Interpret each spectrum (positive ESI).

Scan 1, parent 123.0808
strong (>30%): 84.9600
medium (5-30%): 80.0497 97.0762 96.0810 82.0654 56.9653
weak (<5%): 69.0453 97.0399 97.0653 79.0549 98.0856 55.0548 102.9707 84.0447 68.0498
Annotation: Best ion formula, uncertain: C8H11O+. This scan alone may not settle the call. Much of the strong signal is not assigned to this ion. It comes off at 0.7 min.

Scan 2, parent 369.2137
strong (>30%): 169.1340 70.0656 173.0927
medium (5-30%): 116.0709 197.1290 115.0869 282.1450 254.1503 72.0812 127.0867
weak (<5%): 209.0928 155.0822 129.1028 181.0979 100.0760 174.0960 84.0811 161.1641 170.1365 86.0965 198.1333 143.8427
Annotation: [M+H]+ of C17H28N4O5; probably Pro-Val-Gly-Pro, CC(C)C(NC(=O)C1CCCN1)C(=O)NCC(=O)N1CCCC1C(=O)O or a near isomer. Likely class: Polypeptides. It comes off at 0.9 min.
Fragment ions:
- 70.0656: C4H8N+
- 72.0812: C4H10N+
- 115.0869: C5H11N2O+
- 116.0709: C5H10NO2+
- 127.0867: C6H11N2O+
- 155.0822: C7H11N2O2+
- 169.1340: C9H17N2O+
- 173.0927: C7H13N2O3+
- 197.1290: C10H17N2O2+
- 209.0928: C10H13N2O3+
- 254.1503: C12H20N3O3+
- 282.1450: C13H20N3O4+
Possible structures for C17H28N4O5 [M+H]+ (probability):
- Pro-Val-Gly-Pro, CC(C)C(NC(=O)C1CCCN1)C(=O)NCC(=O)N1CCCC1C(=O)O, p=73%
- something else, p=27%

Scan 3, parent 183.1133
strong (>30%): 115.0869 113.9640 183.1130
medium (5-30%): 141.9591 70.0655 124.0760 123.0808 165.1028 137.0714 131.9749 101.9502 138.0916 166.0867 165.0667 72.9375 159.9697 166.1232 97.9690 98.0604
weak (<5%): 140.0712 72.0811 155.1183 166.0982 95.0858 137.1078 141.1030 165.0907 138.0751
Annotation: Composition C9H15N2O2+; not identified further. This scan alone may not settle the call. It comes off at 0.8 min.
Fragment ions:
- 70.0655: C4H8N+
- 72.0811: C4H10N+
- 95.0858: C7H11+
- 98.0604: C5H8NO+
- 115.0869: C5H11N2O+
- 124.0760: C7H10NO+
- 137.0714: C7H9N2O+
- 137.1078: C8H13N2+
- 138.0916: C8H12NO+
- 140.0712: C7H10NO2+
- 155.1183: C8H15N2O+
- 165.1028: C9H13N2O+
- 166.0867: C9H12NO2+
- 183.1130: C9H15N2O2+ (precursor)

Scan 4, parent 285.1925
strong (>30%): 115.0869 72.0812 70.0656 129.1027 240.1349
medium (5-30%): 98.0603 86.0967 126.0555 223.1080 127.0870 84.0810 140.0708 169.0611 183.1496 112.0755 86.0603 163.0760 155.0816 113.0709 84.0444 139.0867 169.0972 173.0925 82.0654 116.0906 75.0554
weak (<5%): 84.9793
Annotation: Likely formula C13H24N4O3 ([M+H]+, ion C13H25N4O3+). This scan alone may not settle the call. It comes off at 0.8 min.
Fragment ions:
- 70.0656: C4H8N+
- 72.0812: C4H10N+
- 75.0554: C2H7N2O+
- 82.0654: C5H8N+
- 84.0444: C4H6NO+
- 84.0810: C5H10N+
- 86.0603: C4H8NO+
- 86.0967: C5H12N+
- 98.0603: C5H8NO+
- 112.0755: C6H10NO+
- 113.0709: C5H9N2O+
- 115.0869: C5H11N2O+
- 126.0555: C6H8NO2+
- 127.0870: C6H11N2O+
- 129.1027: C6H13N2O+
- 139.0867: C7H11N2O+
- 140.0708: C7H10NO2+
- 155.0816: C7H11N2O2+
- 163.0760: C10H11O2+
- 169.0611: C7H9N2O3+
- 169.0972: C8H13N2O2+
- 173.0925: C7H13N2O3+
- 183.1496: C10H19N2O+
- 240.1349: C11H18N3O3+

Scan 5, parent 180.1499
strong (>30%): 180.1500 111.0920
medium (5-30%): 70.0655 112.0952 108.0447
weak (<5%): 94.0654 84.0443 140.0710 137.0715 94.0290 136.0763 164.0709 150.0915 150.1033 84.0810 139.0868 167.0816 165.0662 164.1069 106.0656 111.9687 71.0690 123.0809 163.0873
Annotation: Composition C10H18N3+; not identified further. This scan alone may not settle the call. It comes off at 0.9 min.
Fragment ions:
- 70.0655: C4H8N+
- 94.0654: C6H8N+
- 111.0920: C6H11N2+
- 180.1500: C10H18N3+ (precursor)

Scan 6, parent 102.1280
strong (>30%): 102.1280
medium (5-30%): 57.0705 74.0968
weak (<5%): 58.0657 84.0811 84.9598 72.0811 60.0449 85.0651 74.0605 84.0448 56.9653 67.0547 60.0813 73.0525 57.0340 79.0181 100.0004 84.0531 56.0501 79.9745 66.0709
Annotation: Tentatively Triethylamine, CCN(CC)CC (C6H15N, [M+H]+). Likely class: Organonitrogen compounds. It comes off at 0.8 min.
Fragment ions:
- 57.0705: C4H9+
- 58.0657: C3H8N+
- 60.0813: C3H10N+
- 72.0811: C4H10N+
- 74.0968: C4H12N+
- 102.1280: C6H16N+ (precursor)
Possible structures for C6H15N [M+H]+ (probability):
- Triethylamine, CCN(CC)CC, p=68%
- N,N-dimethylbutylamine, CCCCN(C)C, p=3%
- something else, p=29%

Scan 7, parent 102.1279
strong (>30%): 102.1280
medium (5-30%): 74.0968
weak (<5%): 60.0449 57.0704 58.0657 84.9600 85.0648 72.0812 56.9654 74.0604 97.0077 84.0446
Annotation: Likely Triethylamine, CCN(CC)CC (C6H15N, [M+H]+). It comes off at 0.9 min.
Fragment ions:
- 57.0704: C4H9+
- 58.0657: C3H8N+
- 72.0812: C4H10N+
- 74.0968: C4H12N+
- 102.1280: C6H16N+ (precursor)
Possible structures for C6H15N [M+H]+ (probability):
- Triethylamine, CCN(CC)CC, p=70%
- something else, p=30%

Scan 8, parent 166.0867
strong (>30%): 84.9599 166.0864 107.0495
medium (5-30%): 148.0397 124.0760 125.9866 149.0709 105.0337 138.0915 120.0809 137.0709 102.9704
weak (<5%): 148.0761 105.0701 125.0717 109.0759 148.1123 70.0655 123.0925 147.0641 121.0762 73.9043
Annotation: Composition C9H12NO2+; not identified further. May be an in-source fragment. It comes off at 0.9 min.

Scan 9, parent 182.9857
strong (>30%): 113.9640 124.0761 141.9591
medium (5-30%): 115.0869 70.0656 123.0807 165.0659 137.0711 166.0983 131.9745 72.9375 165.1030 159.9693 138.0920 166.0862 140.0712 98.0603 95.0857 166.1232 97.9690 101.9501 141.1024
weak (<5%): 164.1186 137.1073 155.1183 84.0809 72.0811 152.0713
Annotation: Likely iron adduct ion: FeC5H7N2O2+. It comes off at 0.8 min.

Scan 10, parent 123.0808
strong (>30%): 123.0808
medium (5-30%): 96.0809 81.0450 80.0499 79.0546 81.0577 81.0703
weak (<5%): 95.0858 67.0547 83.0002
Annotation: Likely formula C8H10O ([M+H]+, ion C8H11O+). It comes off at 0.7 min.

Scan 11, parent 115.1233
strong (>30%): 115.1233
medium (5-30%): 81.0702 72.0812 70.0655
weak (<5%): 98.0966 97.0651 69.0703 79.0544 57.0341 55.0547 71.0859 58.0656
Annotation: Likely formula C6H14N2 ([M+H]+, ion C6H15N2+). It comes off at 0.7 min.

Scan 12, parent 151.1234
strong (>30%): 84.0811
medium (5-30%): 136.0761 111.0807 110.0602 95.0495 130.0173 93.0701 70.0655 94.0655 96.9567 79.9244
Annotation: Best ion formula, uncertain: C9H15N2+. It comes off at 0.8 min.
Fragment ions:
- 70.0655: C4H8N+
- 84.0811: C5H10N+
- 93.0701: C7H9+
- 94.0655: C6H8N+

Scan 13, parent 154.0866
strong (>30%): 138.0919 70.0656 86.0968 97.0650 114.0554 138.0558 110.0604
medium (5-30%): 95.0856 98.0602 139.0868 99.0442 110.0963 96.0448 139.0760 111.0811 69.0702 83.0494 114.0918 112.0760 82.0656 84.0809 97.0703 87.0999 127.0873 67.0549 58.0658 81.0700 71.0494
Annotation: Best ion formula, uncertain: C8H12NO2+. It comes off at 0.7 min.
Fragment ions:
- 58.0658: C3H8N+
- 67.0549: C5H7+
- 69.0702: C5H9+
- 70.0656: C4H8N+
- 71.0494: C4H7O+
- 81.0700: C6H9+
- 82.0656: C5H8N+
- 83.0494: C5H7O+
- 84.0809: C5H10N+
- 95.0856: C7H11+
- 96.0448: C5H6NO+
- 97.0650: C6H9O+
- 98.0602: C5H8NO+
- 99.0442: C5H7O2+
- 110.0604: C6H8NO+
- 110.0963: C7H12N+
- 111.0811: C7H11O+
- 112.0760: C6H10NO+
- 114.0554: C5H8NO2+
- 138.0558: C7H8NO2+

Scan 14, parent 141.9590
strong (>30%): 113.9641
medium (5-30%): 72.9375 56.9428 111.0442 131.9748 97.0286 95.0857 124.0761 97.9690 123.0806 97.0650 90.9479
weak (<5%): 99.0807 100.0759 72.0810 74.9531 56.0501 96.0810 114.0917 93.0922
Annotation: Likely iron adduct ion: FeC3H4NO2+. It comes off at 0.9 min.

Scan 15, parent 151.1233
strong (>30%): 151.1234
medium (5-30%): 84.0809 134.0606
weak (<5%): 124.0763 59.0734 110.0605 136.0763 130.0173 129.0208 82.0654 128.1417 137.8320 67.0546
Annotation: Best ion formula, uncertain: C9H15N2+. It comes off at 0.8 min.

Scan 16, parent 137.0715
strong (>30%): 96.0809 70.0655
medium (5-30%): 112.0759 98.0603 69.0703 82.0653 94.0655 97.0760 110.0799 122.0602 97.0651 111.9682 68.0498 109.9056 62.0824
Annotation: Best ion formula, uncertain: C7H9N2O+. It comes off at 0.8 min.
Fragment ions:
- 68.0498: C4H6N+
- 69.0703: C5H9+
- 70.0655: C4H8N+
- 82.0653: C5H8N+
- 94.0655: C6H8N+
- 97.0651: C6H9O+
- 98.0603: C5H8NO+

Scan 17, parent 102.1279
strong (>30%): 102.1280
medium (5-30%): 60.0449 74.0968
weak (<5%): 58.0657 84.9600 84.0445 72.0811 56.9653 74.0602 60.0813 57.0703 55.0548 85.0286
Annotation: Likely formula C6H15N ([M+H]+, ion C6H16N+). It comes off at 0.7 min.

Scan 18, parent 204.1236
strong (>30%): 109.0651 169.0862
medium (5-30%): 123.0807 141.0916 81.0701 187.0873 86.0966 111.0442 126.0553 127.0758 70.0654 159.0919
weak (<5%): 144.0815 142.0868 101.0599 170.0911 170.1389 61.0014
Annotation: Mass differences fit H2O + NH3 to 169.0862. Formula candidates: C9H18NO4+ (score 0.80, explains 79%). Assuming C9H18NO4+: peaks explained: 169.0862 C9H13O3+, 142.0868 C7H12NO2+, 141.0916 C8H13O2+, 127.0758 C7H11O2+, 126.0553 C6H8NO2+, 111.0442 C6H7O2+, 109.0651 C7H9O+, 101.0599 C5H9O2+, 86.0966 C5H12N+, 81.0701 C6H9+, 70.0654 C4H8N+. It comes off at 0.8 min.

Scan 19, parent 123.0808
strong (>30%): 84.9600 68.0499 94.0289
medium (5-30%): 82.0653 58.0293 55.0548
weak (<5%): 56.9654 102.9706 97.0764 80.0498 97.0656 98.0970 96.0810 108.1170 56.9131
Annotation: Composition C8H11O+; not identified further. This scan alone may not settle the call. Much of the strong signal is not assigned to this ion. It comes off at 0.8 min.

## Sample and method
Sample origin: Homo sapiens
Instrument: Q Exactive
Study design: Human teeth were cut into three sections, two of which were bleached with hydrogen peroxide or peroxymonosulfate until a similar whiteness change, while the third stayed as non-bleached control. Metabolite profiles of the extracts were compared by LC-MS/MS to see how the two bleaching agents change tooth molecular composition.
Treatment: peroxymonosulfate bleaching
Method: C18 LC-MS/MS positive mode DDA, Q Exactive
Material: tooth crown (enamel and dentin)
Data set: phase 3 300 human teeth samples
